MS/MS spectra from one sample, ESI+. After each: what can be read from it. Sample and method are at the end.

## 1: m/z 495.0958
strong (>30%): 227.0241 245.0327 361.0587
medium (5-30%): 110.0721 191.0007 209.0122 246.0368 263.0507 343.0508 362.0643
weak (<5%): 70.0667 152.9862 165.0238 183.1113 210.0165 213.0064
Ranked ion formulas (unconfirmed): C22H23O11S+ (91% of fragment height). It comes off at 1.5 min.

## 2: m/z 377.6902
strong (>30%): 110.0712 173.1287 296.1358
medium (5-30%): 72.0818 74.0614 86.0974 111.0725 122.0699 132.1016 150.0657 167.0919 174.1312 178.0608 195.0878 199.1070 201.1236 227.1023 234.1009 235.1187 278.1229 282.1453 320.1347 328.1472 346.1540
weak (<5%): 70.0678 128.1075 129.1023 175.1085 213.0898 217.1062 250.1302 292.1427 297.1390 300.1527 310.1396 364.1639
By mass alone: 86.0974 C5H12N+, 74.0614 C3H8NO+, 72.0818 C4H10N+. It comes off at 1.5 min.

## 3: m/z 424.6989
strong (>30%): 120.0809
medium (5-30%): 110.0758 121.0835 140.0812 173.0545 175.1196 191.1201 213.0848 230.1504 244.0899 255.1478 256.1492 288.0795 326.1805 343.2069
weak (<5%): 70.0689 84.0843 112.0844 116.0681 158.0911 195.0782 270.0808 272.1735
By mass alone: 173.0545 C6H9N2O4+. It comes off at 1.5 min.

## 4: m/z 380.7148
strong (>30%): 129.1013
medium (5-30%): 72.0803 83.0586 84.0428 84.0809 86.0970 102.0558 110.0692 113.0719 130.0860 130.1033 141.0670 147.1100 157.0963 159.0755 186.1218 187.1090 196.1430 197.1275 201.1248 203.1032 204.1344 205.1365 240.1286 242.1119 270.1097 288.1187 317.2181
By mass alone: 113.0719 C5H9N2O+, 102.0558 C4H8NO2+, 86.0970 C5H12N+, 84.0809 C5H10N+, 72.0803 C4H10N+. It comes off at 1.8 min.

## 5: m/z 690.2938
strong (>30%): 216.0972 [C8H14N3O4+] 244.0920 373.1351
medium (5-30%): 102.0551 [C4H8NO2+] 197.1286 [C10H17N2O2+] 199.0697 205.0811 [C7H13N2O5+] 215.1380 [C10H19N2O3+] 217.0995 225.1236 [C11H17N2O3+] 226.0810 227.0666 229.1176 245.0945 259.0899 314.0997 339.0799 340.1511 354.1661 356.1087 374.1364 447.2065 486.2199 601.2490 [C24H37N6O12+ loss of C3H7NO2] 690.2940 [C27H44N7O14+ (precursor)]
weak (<5%): 86.0960 171.0743 185.0557 243.1333 318.1638 338.0959 355.1263 441.1984 487.2249 497.1888 602.2493
Likely formula C27H43N7O14 ([M+H]+, ion C27H44N7O14+). It comes off at 2.1 min.

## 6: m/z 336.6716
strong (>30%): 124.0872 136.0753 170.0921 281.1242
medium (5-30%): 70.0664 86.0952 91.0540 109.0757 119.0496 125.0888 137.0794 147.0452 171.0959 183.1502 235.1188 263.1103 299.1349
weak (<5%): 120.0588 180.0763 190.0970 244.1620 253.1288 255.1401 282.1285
By mass alone: 86.0952 C5H12N+, 70.0664 C4H8N+. It comes off at 2.3 min.

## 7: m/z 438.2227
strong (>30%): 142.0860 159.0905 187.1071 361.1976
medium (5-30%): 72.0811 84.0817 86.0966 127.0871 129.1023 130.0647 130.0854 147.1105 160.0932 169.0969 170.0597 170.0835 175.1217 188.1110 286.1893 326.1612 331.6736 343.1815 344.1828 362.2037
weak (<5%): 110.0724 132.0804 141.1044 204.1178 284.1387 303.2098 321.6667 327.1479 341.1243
By mass alone: 86.0966 C5H12N+, 84.0817 C5H10N+, 72.0811 C4H10N+. It comes off at 2.6 min.

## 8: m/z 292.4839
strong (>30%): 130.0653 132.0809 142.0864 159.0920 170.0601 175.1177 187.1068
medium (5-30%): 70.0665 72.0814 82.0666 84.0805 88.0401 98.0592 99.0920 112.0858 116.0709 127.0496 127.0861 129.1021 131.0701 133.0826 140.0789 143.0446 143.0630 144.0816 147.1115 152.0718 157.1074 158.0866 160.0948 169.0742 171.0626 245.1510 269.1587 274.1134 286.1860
By mass alone: 88.0401 C3H6NO2+, 84.0805 C5H10N+, 82.0666 C5H8N+, 72.0814 C4H10N+, 70.0665 C4H8N+. It comes off at 2.7 min.

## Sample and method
Source given for the study: food metagenome
Mass spectrometer: maXis
Study design: Food and beverage samples (tea, coffee, tomato, meat, milk and yogurt) were profiled by untargeted LC-MS/MS as part of a FoodOmics class project. The design is mainly a survey of food types, with some time-course tomato samples.
Run details: extract: ethanol; material: beef; method: C18 reversed-phase UHPLC, maXis Impact, positive mode
Dataset: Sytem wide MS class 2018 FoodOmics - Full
